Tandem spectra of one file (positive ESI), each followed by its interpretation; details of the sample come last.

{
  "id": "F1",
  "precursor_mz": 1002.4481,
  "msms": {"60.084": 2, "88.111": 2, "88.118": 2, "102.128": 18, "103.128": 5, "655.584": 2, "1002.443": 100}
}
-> By mass alone: 102.128 C6H16N+, 88.111 C5H14N+. RT = 10.5 min

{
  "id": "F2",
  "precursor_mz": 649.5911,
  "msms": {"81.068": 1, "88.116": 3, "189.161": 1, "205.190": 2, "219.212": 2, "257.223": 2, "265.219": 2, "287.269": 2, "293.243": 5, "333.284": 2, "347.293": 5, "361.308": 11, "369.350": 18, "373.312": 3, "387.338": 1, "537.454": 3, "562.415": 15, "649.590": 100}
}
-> Ion C45H77O2+, likely [M+H]+ of C45H76O2; structure open. RT = 10.7 min

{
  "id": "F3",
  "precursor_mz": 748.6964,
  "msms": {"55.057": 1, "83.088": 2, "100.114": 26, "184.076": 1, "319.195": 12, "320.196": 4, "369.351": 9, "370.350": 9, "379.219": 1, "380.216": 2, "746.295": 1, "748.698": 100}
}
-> Tentative composition C51H90NO2+. RT = 10.7 min

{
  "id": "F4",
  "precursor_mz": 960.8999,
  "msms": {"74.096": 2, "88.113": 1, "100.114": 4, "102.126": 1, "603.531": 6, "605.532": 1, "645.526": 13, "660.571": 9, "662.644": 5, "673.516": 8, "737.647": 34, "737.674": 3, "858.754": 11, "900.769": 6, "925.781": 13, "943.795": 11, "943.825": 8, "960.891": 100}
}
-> Tentative composition C61H118NO6+. This scan alone may not settle the call. RT = 10.8 min

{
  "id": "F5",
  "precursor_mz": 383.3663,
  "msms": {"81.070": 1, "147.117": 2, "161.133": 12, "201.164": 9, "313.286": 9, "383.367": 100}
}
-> By mass alone: 161.133 C12H17+, 147.117 C11H15+, 81.070 C6H9+. RT = 10.9 min

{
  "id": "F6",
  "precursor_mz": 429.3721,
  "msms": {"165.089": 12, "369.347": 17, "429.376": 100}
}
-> Tentative composition C29H49O2+. May be an in-source fragment. RT = 10.9 min

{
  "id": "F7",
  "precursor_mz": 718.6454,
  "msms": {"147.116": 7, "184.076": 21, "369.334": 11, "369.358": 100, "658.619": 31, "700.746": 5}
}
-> Tentative composition C49H84NO2+. This scan alone may not settle the call. RT = 10.9 min

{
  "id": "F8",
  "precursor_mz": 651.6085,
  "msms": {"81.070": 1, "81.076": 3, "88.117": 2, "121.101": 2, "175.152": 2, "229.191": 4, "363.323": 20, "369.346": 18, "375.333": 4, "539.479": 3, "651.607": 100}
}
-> By mass alone: 121.101 C9H13+, 81.070 C6H9+. RT = 11.0 min

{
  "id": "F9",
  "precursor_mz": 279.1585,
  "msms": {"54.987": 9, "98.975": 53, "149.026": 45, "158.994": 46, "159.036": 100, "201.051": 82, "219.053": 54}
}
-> Likely calcium adduct ion: CaC10H27N2O4+. Confidence 0.73. RT = 11.0 min

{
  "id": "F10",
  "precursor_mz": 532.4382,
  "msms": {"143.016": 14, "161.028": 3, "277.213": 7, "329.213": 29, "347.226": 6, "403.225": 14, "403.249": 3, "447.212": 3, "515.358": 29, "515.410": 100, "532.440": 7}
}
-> Formula candidates: C33H58NO4+ 0.24. RT = 11.2 min

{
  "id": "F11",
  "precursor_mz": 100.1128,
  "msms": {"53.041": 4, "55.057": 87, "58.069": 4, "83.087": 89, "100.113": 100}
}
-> The ion is C6H14N+. RT = 11.3 min

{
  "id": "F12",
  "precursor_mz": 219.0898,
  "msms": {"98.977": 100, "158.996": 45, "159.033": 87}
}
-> Reads as metal adduct ion. Confidence 0.71. RT = 11.5 min

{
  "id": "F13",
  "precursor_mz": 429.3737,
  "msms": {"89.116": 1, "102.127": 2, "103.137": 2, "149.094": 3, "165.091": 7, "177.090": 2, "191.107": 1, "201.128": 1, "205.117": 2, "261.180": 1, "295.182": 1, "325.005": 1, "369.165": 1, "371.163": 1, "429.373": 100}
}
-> The ion is C29H49O2+. RT = 12.0 min

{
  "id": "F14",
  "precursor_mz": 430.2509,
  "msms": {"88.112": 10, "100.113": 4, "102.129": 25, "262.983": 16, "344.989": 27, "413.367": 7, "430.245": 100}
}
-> By mass alone: 100.113 C6H14N+, 88.112 C5H14N+. RT = 16.1 min

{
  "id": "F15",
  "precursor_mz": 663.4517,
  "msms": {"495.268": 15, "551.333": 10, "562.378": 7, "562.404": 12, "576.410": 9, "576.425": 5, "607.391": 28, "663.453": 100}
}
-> Tentatively Tris(2,4-di-tert-butylphenyl)phosphate, CC(C)(C)c1ccc(OP(=O)(Oc2ccc(C(C)(C)C)cc2C(C)(C)C)Oc2ccc(C(C)(C)C)cc2C(C)(C)C)c(C(C)(C)C)c1 or a related isomer (C42H63O4P, [M+H]+). Confidence 0.70. RT = 17.0 min.
Peaks:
663.453 = precursor
607.391 = C38H56O4P+ loss of C4H8
551.333 = C34H48O4P+
495.268 = C30H40O4P+
Ranked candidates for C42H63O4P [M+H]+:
Tris(2,4-di-tert-butylphenyl)phosphate, CC(C)(C)c1ccc(OP(=O)(Oc2ccc(C(C)(C)C)cc2C(C)(C)C)Oc2ccc(C(C)(C)C)cc2C(C)(C)C)c(C(C)(C)C)c1, p=0.23
tris(3,5-ditert-butylphenyl) phosphate, CC(C)(C)c1cc(OP(=O)(Oc2cc(C(C)(C)C)cc(C(C)(C)C)c2)Oc2cc(C(C)(C)C)cc(C(C)(C)C)c2)cc(C(C)(C)C)c1, p=0.08
tris(2,5-ditert-butylphenyl) phosphate, CC(C)(C)c1ccc(C(C)(C)C)c(OP(=O)(Oc2cc(C(C)(C)C)ccc2C(C)(C)C)Oc2cc(C(C)(C)C)ccc2C(C)(C)C)c1, p=0.06
tris(3,4-ditert-butylphenyl) phosphate, CC(C)(C)c1ccc(OP(=O)(Oc2ccc(C(C)(C)C)c(C(C)(C)C)c2)Oc2ccc(C(C)(C)C)c(C(C)(C)C)c2)cc1C(C)(C)C, p=0.05
tris(2,3-ditert-butylphenyl) phosphate, CC(C)(C)c1cccc(OP(=O)(Oc2cccc(C(C)(C)C)c2C(C)(C)C)Oc2cccc(C(C)(C)C)c2C(C)(C)C)c1C(C)(C)C, p=0.04
other, p=0.54

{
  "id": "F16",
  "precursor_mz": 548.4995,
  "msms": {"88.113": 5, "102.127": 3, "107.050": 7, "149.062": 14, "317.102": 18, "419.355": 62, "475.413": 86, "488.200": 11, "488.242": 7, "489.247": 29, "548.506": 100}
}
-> Likely Irganox 1076, CCCCCCCCCCCCCCCCCCOC(=O)CCc1cc(C(C)(C)C)c(O)c(C(C)(C)C)c1 or a close isomer (C35H62O3, [M+NH4]+). Confidence 0.82. RT = 17.2 min.
Peaks:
548.506 = precursor
475.413 = C31H55O3+ loss of C4H11N
419.355 = C27H47O3+
107.050 = C7H7O+
Ranked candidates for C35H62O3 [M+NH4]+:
Irganox 1076, CCCCCCCCCCCCCCCCCCOC(=O)CCc1cc(C(C)(C)C)c(O)c(C(C)(C)C)c1, p=0.36
octadecyl 3-(2,3-ditert-butyl-4-hydroxyphenyl)propanoate, CCCCCCCCCCCCCCCCCCOC(=O)CCc1ccc(O)c(C(C)(C)C)c1C(C)(C)C, p=0.03
other, p=0.61

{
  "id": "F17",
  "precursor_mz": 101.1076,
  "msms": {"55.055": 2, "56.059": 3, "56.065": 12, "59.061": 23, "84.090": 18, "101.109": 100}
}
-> Losses from the precursor: C3H6 to 59.061. By mass alone: 59.061 C2H7N2+, 55.055 C4H7+. RT = 17.8 min

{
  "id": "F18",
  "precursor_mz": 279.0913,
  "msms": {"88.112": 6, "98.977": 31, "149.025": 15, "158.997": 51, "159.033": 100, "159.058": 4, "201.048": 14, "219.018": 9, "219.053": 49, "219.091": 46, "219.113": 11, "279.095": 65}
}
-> Reads as metal adduct ion. Confidence 0.62. RT = 17.9 min

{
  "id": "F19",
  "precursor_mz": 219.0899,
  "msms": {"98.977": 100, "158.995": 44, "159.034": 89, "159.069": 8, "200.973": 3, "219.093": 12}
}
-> Reads as metal adduct ion. Confidence 0.71. RT = 18.0 min

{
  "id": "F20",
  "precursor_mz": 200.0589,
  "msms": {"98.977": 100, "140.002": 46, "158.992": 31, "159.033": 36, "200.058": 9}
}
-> Likely calcium adduct ion: CaC7H14NO3+. Confidence 0.58. RT = 18.0 min

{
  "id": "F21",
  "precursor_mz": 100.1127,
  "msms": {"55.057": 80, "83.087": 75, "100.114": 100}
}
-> The ion is C6H14N+. RT = 18.1 min

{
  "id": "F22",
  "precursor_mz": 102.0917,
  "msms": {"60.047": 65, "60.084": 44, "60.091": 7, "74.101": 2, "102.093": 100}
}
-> Tentative composition C5H12NO+. RT = 18.2 min

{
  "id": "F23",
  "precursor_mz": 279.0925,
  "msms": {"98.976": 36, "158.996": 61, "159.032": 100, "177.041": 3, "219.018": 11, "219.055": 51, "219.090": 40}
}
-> Reads as metal adduct ion. Confidence 0.62. RT = 18.3 min

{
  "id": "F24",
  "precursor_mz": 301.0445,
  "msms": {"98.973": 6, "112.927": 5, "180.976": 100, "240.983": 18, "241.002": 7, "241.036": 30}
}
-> Reads as inorganic or metal-containing ion. Confidence 0.80. RT = 18.3 min

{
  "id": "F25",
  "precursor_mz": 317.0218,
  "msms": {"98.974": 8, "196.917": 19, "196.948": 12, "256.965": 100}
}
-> Reads as inorganic or metal-containing ion. Confidence 0.80. RT = 18.4 min

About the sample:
Method: positive mode
Run type: pooled QC
Project: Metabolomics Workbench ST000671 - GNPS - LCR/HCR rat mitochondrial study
